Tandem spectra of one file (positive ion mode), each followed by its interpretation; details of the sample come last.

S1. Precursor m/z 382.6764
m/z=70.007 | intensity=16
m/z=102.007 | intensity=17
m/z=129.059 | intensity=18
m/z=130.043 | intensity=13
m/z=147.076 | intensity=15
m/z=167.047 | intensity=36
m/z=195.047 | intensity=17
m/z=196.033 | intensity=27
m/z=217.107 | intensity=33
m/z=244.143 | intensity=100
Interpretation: Unknown. Retention 2.5 min.

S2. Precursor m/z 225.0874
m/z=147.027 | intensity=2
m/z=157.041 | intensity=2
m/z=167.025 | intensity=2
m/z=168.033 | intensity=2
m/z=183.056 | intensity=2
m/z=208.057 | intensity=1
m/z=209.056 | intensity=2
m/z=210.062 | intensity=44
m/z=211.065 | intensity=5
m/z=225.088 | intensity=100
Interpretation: Formula candidates: C10H13N2O4+ (score 0.91, explains 49%). If right, neutral C10H12N2O4, [M+H]+. Retention 3.0 min.

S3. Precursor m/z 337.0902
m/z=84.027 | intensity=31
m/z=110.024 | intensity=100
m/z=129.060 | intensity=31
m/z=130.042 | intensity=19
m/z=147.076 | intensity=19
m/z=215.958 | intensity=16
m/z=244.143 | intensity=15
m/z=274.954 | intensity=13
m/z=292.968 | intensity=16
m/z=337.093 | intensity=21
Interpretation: Unassigned. Retention 3.1 min.

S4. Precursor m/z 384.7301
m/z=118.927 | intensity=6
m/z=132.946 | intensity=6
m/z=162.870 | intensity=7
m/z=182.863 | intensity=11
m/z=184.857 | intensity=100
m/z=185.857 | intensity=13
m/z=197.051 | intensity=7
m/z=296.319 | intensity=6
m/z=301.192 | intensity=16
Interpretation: Likely inorganic or metal-containing ion. Retention 6.9 min.

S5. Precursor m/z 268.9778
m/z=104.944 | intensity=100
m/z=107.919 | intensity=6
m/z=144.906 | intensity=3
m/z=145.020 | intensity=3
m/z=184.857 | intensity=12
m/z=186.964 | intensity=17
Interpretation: Likely inorganic or metal-containing ion. This scan alone may not settle the call. Retention 7.6 min.

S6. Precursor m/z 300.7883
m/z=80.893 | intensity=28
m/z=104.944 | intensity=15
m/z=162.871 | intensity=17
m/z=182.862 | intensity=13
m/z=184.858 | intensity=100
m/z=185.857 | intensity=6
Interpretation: Likely inorganic or metal-containing ion. Retention 9.3 min.

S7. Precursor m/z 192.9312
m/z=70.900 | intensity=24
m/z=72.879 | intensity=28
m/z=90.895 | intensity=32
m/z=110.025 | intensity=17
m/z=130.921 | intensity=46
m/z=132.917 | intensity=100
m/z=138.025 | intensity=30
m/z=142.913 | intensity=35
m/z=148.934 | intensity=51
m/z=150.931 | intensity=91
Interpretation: Likely inorganic or metal-containing ion. Retention 9.8 min.

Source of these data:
Source: Bacteroides thetaiotaomicron
Acquired on: impact HD
Run details: extract: 50% methanol-water; medium: diluted BHI; time: 48 h; treatment: chemical mixture; setting: anaerobic; strain: VPI-5482
Dataset: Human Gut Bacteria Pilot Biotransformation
